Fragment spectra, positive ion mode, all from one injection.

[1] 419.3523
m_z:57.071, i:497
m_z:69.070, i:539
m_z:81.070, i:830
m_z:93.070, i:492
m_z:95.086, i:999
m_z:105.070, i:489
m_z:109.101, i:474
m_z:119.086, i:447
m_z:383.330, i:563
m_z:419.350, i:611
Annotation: By mass alone: 119.086 C9H11+, 109.101 C8H13+, 105.070 C8H9+, 95.086 C7H11+, 93.070 C7H9+, 81.070 C6H9+, 69.070 C5H9+, 57.071 C4H9+. No formula scored well. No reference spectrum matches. Retention 0.1 min.

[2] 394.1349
m_z:57.070, i:125, annotation:C4H9+
m_z:71.086, i:135, annotation:C5H11+
m_z:84.081, i:110, annotation:C5H10N+
m_z:149.023, i:999, annotation:C8H5O3+
m_z:150.027, i:606
m_z:151.039, i:108, annotation:C8H7O3+
m_z:158.012, i:99
m_z:179.034, i:183, annotation:C9H7O4+
m_z:196.060, i:107, annotation:C9H10NO4+ loss of C6H14O7
m_z:316.103, i:213, annotation:C13H18NO8+ loss of C2H6O3
Annotation: Ion C15H24NO11+, likely [M+H]+ of C15H23NO11; structure open. (p = 0.82). Retention 0.3 min.
Possible structures for C15H23NO11 [M+H]+ (probability): CC(=O)NC1C(O)CC(O)(C(=O)O)OC1C(OC(C)=O)C(O)COC(C)=O 0.10 | CC(=O)NC(C(O)CC(=O)C(=O)O)C(O)C(OC(C)=O)C(O)COC(C)=O 0.04 | CC(=O)NC1C(O)CC(O)(C(=O)O)OC1C(O)C(COC(C)=O)OC(C)=O 0.04 | other 0.82

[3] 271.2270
m_z:55.055, i:515, annotation:C4H7+
m_z:57.071, i:999, annotation:C4H9+
m_z:67.055, i:652, annotation:C5H7+
m_z:69.070, i:952, annotation:C5H9+
m_z:71.086, i:434, annotation:C5H11+
m_z:81.070, i:978, annotation:C6H9+ loss of C10H22O3
m_z:83.086, i:539, annotation:C6H11+ loss of C10H20O3
m_z:84.960, i:522
m_z:95.086, i:885, annotation:C7H11+ loss of C9H20O3
m_z:109.102, i:453, annotation:C8H13+ loss of C8H18O3
Annotation: Tentative composition C16H31O3+. (p = 0.50). Retention 0.3 min.

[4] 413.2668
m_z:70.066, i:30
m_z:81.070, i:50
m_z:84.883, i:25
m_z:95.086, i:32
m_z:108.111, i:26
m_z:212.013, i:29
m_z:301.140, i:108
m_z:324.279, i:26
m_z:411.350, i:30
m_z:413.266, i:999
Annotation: By mass alone: 95.086 C7H11+, 81.070 C6H9+, 70.066 C4H8N+. No formula scored well. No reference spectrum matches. Retention 0.5 min.

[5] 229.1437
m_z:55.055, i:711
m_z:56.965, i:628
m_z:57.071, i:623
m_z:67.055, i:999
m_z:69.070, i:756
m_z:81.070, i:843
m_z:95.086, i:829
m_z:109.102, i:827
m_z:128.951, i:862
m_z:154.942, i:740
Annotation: By mass alone: 109.102 C8H13+, 95.086 C7H11+, 81.070 C6H9+, 69.070 C5H9+, 67.055 C5H7+. No formula scored well. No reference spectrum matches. Retention 0.8 min.

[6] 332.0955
m_z:57.071, i:999, annotation:C4H9+
m_z:67.055, i:434, annotation:C5H7+
m_z:71.086, i:703, annotation:C5H11+
m_z:81.070, i:663, annotation:C6H9+
m_z:83.086, i:333, annotation:C6H11+
m_z:85.102, i:376, annotation:C6H13+
m_z:95.086, i:676, annotation:C7H11+
m_z:109.101, i:341, annotation:C8H13+
m_z:313.273, i:569
m_z:332.094, i:345, annotation:C11H19NNaO9+ (precursor)
Annotation: Tentatively N-acetylneuraminate, CC(=O)NC1C(O)CC(O)(C(=O)O)OC1C(O)C(O)CO or a related isomer (C11H19NO9, [M+Na]+). Another ion of the same compound would help confirm this. (p = 0.58). Retention 1.1 min.

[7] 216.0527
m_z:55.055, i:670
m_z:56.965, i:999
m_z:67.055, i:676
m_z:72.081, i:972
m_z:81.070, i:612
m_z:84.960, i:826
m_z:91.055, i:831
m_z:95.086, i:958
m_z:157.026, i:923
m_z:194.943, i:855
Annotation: By mass alone: 81.070 C6H9+, 72.081 C4H10N+, 67.055 C5H7+. No formula scored well. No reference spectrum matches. Retention 1.3 min.

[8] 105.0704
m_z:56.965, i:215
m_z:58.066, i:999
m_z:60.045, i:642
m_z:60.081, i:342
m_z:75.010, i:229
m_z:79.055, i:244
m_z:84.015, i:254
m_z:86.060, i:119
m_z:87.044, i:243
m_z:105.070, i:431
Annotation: By mass alone: 79.055 C6H7+. No formula scored well. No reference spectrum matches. Retention 1.4 min.

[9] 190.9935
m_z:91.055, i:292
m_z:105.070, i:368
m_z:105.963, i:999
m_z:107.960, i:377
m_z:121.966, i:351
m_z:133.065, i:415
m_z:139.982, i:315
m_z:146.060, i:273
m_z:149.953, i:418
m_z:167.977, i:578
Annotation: No formula scored well. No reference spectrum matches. Retention 2.1 min.

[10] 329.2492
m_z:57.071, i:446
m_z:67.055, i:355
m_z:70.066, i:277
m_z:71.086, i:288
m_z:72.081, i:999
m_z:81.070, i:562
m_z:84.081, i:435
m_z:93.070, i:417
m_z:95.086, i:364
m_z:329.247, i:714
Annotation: By mass alone: 95.086 C7H11+, 93.070 C7H9+, 84.081 C5H10N+, 81.070 C6H9+, 72.081 C4H10N+, 71.086 C5H11+, 70.066 C4H8N+, 67.055 C5H7+. No formula scored well. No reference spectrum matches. Retention 2.4 min.

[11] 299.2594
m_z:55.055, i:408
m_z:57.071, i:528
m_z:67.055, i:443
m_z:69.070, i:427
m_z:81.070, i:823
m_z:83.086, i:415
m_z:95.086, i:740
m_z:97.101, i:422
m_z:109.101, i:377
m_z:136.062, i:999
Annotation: By mass alone: 109.101 C8H13+, 97.101 C7H13+, 95.086 C7H11+, 83.086 C6H11+, 81.070 C6H9+, 69.070 C5H9+, 67.055 C5H7+, 55.055 C4H7+. No formula scored well. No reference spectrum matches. Retention 2.5 min.

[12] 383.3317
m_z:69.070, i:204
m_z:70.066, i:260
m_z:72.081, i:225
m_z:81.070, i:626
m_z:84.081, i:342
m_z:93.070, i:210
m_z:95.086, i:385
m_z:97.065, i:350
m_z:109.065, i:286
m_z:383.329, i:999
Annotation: By mass alone: 109.065 C7H9O+, 97.065 C6H9O+, 95.086 C7H11+, 93.070 C7H9+, 84.081 C5H10N+, 81.070 C6H9+, 72.081 C4H10N+, 70.066 C4H8N+, 69.070 C5H9+. No formula scored well. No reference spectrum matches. Retention 2.5 min.

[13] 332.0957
m_z:57.071, i:611, annotation:C4H9+
m_z:67.055, i:478, annotation:C5H7+
m_z:69.070, i:308, annotation:C5H9+
m_z:71.086, i:318, annotation:C5H11+
m_z:81.070, i:593, annotation:C6H9+
m_z:95.086, i:613, annotation:C7H11+
m_z:194.941, i:315
m_z:279.231, i:359
m_z:314.084, i:780
m_z:332.094, i:999, annotation:C11H19NNaO9+ (precursor)
Annotation: The ion is C11H19NNaO9+. (p = 0.90). Retention 2.7 min.
Possible structures for C11H19NO9 [M+Na]+ (probability): N-acetylneuraminate, CC(=O)NC1C(O)CC(O)(C(=O)O)OC1C(O)C(O)CO 0.24 | Aceneuramic acid, CC(=O)NC(C(O)CC(=O)C(=O)O)C(O)C(O)C(O)CO 0.12 | CC(=O)NC1C(O)CC(O)(C(=O)O)OC(C(O)CO)C1O 0.06 | CC(=O)NC(O)(CC(=O)C(=O)O)CC(O)C(O)C(O)CO 0.06 | other 0.52

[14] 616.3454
m_z:57.071, i:165, annotation:C4H9+
m_z:71.086, i:130, annotation:C5H11+
m_z:81.070, i:110, annotation:C6H9+
m_z:86.060, i:159, annotation:C4H8NO+
m_z:98.984, i:275, annotation:H4O4P+
m_z:109.029, i:119, annotation:C6H5O2+
m_z:148.004, i:106
m_z:243.026, i:137
m_z:286.068, i:999
m_z:313.274, i:164, annotation:C19H37O3+
Annotation: Ion C27H55NO12P+, likely [M+H]+ of C27H54NO12P; structure open. (p = 0.75). Retention 2.9 min.
Possible structures for C27H54NO12P [M+H]+ (probability): CCCCCCCCCCCCCCCC(=O)OCC(O)COC1OC(COP(=O)(O)OCCN)C(O)C(O)C1O (in silico) 0.16 | other 0.84

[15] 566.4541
m_z:57.071, i:160, annotation:C4H9+
m_z:60.081, i:116, annotation:C3H10N+
m_z:71.086, i:108, annotation:C5H11+
m_z:86.097, i:252, annotation:C5H12N+
m_z:104.107, i:999, annotation:C5H14NO+
m_z:125.000, i:169, annotation:C2H6O4P+
m_z:184.073, i:176, annotation:C5H15NO4P+
m_z:425.398, i:355, annotation:C27H53O3+ loss of C3H12NO3P
m_z:426.401, i:106
m_z:566.454, i:252, annotation:C30H65NO6P+ (precursor)
Annotation: Ion C30H65NO6P+, likely [M+H]+ of C30H64NO6P; structure open. Class: Glycerophospholipids. (p = 0.89). Retention 3.4 min.

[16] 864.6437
m_z:60.081, i:57, annotation:C3H10N+
m_z:67.055, i:44, annotation:C5H7+
m_z:71.074, i:59
m_z:86.097, i:420, annotation:C5H12N+
m_z:125.000, i:203
m_z:146.982, i:143, annotation:C2H5NaO4P+
m_z:184.073, i:999
m_z:681.578, i:54
m_z:805.572, i:43, annotation:C45H83NaO8P+ loss of C3H9N
m_z:864.648, i:54, annotation:C48H92NNaO8P+ (precursor)
Annotation: Tentative composition C48H92NNaO8P+. Another ion of the same compound would help confirm this. (p = 0.56). Retention 3.7 min.

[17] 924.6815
m_z:67.055, i:216, annotation:C5H7+
m_z:69.070, i:252, annotation:C5H9+
m_z:81.070, i:251, annotation:C6H9+
m_z:86.097, i:999, annotation:C5H12N+
m_z:95.086, i:207, annotation:C7H11+
m_z:146.982, i:505, annotation:C2H5NaO4P+
m_z:184.073, i:875
m_z:865.605, i:568
m_z:866.607, i:295, annotation:C50H86NNaO7P+ loss of C4H10
m_z:924.679, i:267, annotation:C54H96NNaO7P+ (precursor)
Annotation: Likely the lipid PC O-46:7 (C54H96NO7P, [M+Na]+). Another ion of the same compound would help confirm this. (p = 0.79). Retention 3.8 min.

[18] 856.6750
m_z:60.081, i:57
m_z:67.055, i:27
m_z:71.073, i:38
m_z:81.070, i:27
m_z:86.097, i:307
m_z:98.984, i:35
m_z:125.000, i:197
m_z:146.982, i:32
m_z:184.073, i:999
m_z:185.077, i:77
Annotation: By mass alone: 86.097 C5H12N+, 60.081 C3H10N+. No formula scored well. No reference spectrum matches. Retention 4.3 min.

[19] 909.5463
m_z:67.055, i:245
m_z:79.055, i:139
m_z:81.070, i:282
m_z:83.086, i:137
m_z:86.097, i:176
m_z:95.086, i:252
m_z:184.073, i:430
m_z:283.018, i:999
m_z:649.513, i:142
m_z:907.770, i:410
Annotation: By mass alone: 95.086 C7H11+, 86.097 C5H12N+, 83.086 C6H11+, 81.070 C6H9+, 79.055 C6H7+, 67.055 C5H7+. No formula scored well. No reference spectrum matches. Retention 4.3 min.

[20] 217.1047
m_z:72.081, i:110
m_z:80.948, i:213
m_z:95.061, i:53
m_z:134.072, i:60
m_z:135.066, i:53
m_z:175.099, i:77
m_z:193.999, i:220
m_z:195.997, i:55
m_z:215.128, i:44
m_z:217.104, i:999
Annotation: By mass alone: 135.066 C6H7N4+, 134.072 C7H8N3+, 95.061 C5H7N2+, 72.081 C4H10N+. No formula scored well. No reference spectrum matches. Retention 4.3 min.

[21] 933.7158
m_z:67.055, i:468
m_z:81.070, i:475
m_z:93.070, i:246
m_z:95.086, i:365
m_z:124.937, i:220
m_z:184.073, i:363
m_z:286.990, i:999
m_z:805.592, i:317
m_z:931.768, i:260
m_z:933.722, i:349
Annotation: By mass alone: 95.086 C7H11+, 93.070 C7H9+, 81.070 C6H9+, 67.055 C5H7+. No formula scored well. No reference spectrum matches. Retention 4.4 min.

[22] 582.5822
m_z:55.055, i:101, annotation:C4H7+
m_z:56.050, i:90, annotation:C3H6N+
m_z:57.071, i:116, annotation:C4H9+
m_z:60.045, i:999, annotation:C2H6NO+
m_z:67.055, i:122, annotation:C5H7+
m_z:69.070, i:92, annotation:C5H9+
m_z:282.278, i:199
m_z:300.289, i:253
m_z:328.320, i:216
m_z:582.582, i:348, annotation:C37H76NO3+ (precursor)
Annotation: Likely the lipid Cer 37:0;O2 (C37H75NO3, [M+H]+). (p = 0.77). Retention 4.4 min.

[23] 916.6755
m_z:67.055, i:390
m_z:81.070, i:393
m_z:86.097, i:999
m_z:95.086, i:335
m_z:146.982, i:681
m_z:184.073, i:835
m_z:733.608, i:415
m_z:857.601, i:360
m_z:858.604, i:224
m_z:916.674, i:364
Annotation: By mass alone: 95.086 C7H11+, 86.097 C5H12N+, 81.070 C6H9+, 67.055 C5H7+. No formula scored well. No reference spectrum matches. Retention 4.5 min.

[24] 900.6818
m_z:67.055, i:979, annotation:C5H7+
m_z:69.070, i:626, annotation:C5H9+
m_z:81.070, i:999, annotation:C6H9+
m_z:86.097, i:776, annotation:C5H12N+
m_z:95.086, i:773, annotation:C7H11+
m_z:146.982, i:448, annotation:C2H5NaO4P+
m_z:184.073, i:489
m_z:601.518, i:898, annotation:C37H70NaO4+
m_z:602.521, i:390
m_z:841.605, i:510
Annotation: Likely the lipid PC O-44:5 (C52H96NO7P, [M+Na]+). Another ion of the same compound would help confirm this. (p = 0.88). Retention 4.5 min.

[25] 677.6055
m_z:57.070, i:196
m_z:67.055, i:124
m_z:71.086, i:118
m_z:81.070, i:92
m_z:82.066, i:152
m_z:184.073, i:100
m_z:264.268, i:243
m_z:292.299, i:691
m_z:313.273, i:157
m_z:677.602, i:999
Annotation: By mass alone: 82.066 C5H8N+, 81.070 C6H9+, 71.086 C5H11+, 67.055 C5H7+, 57.070 C4H9+. No formula scored well. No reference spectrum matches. Retention 4.6 min.

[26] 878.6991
m_z:67.055, i:66, annotation:C5H7+
m_z:69.070, i:44, annotation:C5H9+
m_z:81.070, i:69, annotation:C6H9+
m_z:86.097, i:325, annotation:C5H12N+
m_z:95.086, i:64, annotation:C7H11+
m_z:98.984, i:38
m_z:125.000, i:214, annotation:C2H6O4P+
m_z:146.982, i:54
m_z:184.073, i:999, annotation:C5H15NO4P+
m_z:185.077, i:43
Annotation: Tentatively the lipid PC O-44:5 (C52H96NO7P, [M+H]+). (p = 0.50). Retention 4.6 min.

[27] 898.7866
m_z:67.055, i:959, annotation:C5H7+
m_z:69.070, i:399, annotation:C5H9+
m_z:79.055, i:348, annotation:C6H7+
m_z:81.070, i:933, annotation:C6H9+
m_z:93.070, i:400, annotation:C7H9+
m_z:95.086, i:710, annotation:C7H11+
m_z:599.503, i:747
m_z:600.506, i:453
m_z:601.518, i:999
m_z:602.522, i:317
Annotation: The ion is C57H104NO6+. Class: Glycerolipids. (p = 1.00). Retention 4.7 min.

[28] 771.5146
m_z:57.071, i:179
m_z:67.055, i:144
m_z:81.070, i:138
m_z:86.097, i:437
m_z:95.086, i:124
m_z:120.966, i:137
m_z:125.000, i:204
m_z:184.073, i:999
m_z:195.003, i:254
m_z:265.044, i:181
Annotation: By mass alone: 95.086 C7H11+, 86.097 C5H12N+, 81.070 C6H9+, 67.055 C5H7+. No formula scored well. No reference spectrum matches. Retention 4.8 min.

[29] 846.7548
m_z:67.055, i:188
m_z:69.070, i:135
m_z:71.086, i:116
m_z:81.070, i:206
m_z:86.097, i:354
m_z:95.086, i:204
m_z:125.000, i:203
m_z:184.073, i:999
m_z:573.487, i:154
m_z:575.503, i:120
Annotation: By mass alone: 95.086 C7H11+, 86.097 C5H12N+, 81.070 C6H9+, 71.086 C5H11+, 69.070 C5H9+, 67.055 C5H7+. No formula scored well. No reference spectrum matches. Retention 5.0 min.

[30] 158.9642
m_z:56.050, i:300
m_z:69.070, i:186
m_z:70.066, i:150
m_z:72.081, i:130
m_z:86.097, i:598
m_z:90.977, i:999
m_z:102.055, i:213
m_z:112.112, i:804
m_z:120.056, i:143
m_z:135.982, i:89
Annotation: No formula scored well. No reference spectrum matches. Retention 5.2 min.

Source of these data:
Acquired on: Q Exactive Plus
Sample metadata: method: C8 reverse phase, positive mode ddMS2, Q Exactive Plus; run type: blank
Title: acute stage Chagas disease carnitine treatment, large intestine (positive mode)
